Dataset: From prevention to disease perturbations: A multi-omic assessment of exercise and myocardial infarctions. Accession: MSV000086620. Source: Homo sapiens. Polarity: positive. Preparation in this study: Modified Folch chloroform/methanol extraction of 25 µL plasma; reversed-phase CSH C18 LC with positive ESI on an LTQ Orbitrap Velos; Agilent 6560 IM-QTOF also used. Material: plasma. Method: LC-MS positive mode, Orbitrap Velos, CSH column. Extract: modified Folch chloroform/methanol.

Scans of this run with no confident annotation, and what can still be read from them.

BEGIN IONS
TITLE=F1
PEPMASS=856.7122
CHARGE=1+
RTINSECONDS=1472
184.0358 100 C4H11NO5P+
796.7170 13
797.7621 4
795.7106 3
592.5326 2
838.8876 2
673.8459 2
837.9786 2
791.7313 1
798.6467 1
END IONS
Likely formula C50H98NO7P ([M+H]+, ion C50H99NO7P+). A better scan would help confirm this. Confidence 0.73.

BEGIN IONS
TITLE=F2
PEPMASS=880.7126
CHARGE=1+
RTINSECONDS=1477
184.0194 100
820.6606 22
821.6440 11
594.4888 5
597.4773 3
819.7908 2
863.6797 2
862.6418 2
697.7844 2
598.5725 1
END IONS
Ion formula probably C52H99NO7P+. A better scan would help confirm this. Much of the strong signal is not assigned to this ion.

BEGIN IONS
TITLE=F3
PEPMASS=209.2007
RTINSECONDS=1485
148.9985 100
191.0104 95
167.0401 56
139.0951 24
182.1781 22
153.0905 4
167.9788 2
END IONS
Composition C13H25N2+; not identified further. A better scan would help confirm this. Much of the strong signal is not assigned to this ion.

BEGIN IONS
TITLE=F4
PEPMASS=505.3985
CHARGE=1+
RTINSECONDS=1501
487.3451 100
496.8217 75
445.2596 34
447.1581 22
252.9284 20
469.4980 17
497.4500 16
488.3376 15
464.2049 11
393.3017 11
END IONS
Ion formula probably C30H53N2O4+. A better scan would help confirm this. Much of the strong signal is not assigned to this ion.

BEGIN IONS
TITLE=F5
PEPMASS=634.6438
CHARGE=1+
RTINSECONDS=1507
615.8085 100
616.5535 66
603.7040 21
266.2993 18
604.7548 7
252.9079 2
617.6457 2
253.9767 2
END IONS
Likely inorganic or metal-containing ion. Confidence 0.65.

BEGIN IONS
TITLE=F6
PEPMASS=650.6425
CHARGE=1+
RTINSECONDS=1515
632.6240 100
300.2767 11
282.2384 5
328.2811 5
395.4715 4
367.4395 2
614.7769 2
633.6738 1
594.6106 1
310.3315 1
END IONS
Ion formula probably C42H84NO3+.

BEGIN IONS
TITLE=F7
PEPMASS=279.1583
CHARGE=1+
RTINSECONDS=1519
149.0231 100 C8H5O3+
END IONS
Likely formula C16H22O4 ([M+H]+, ion C16H23O4+). A better scan would help confirm this. Confidence 0.86.
Candidates for C16H22O4 [M+H]+, with the chance of each: Dibutyl phthalate, CCCCOC(=O)c1ccccc1C(=O)OCCCC: 29%; Diisobutyl phthalate, CC(C)COC(=O)c1ccccc1C(=O)OCC(C)C: 4%; Octyl hydrogen phthalate, CCCCCCCCOC(=O)c1ccccc1C(=O)O: 4%; other: 63%

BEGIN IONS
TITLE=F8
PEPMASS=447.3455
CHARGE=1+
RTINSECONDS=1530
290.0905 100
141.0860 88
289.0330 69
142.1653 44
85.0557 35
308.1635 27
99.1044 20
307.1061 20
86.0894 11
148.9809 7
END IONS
Ion formula probably C28H47O4+. A better scan would help confirm this. Much of the strong signal is not assigned to this ion.

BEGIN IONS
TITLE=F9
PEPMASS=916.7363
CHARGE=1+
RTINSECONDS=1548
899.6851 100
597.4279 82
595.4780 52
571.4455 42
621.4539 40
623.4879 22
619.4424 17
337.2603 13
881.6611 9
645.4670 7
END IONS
Ion formula probably C59H98NO6+. Much of the strong signal is not assigned to this ion.

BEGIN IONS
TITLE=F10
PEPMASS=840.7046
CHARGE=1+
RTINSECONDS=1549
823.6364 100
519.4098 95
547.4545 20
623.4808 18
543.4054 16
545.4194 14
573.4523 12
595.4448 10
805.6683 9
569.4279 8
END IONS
Composition C53H94NO6+; not identified further. A better scan would help confirm this. Much of the strong signal is not assigned to this ion.

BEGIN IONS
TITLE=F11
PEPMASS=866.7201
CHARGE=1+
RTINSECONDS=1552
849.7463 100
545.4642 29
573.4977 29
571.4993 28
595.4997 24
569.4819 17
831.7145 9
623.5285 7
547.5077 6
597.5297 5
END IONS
Ion formula probably C55H96NO6+.

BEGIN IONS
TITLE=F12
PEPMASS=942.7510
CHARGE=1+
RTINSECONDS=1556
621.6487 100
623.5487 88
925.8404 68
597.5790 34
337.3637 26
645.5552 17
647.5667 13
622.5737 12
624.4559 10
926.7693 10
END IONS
Ion formula probably C61H100NO6+.

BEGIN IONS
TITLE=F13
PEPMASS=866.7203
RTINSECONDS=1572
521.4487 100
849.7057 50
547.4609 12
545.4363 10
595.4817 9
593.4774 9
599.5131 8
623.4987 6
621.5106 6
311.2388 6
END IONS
Composition C55H96NO6+; not identified further.

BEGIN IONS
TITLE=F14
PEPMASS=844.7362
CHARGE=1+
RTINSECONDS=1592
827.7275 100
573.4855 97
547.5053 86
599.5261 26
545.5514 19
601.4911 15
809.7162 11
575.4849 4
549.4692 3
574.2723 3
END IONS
Composition C53H98NO6+; not identified further.

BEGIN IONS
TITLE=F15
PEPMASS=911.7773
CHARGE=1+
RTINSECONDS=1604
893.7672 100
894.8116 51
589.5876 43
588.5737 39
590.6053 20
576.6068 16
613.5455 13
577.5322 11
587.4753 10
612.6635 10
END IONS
Ion formula probably C57H103N2O6+. This ion alone may not settle the call.
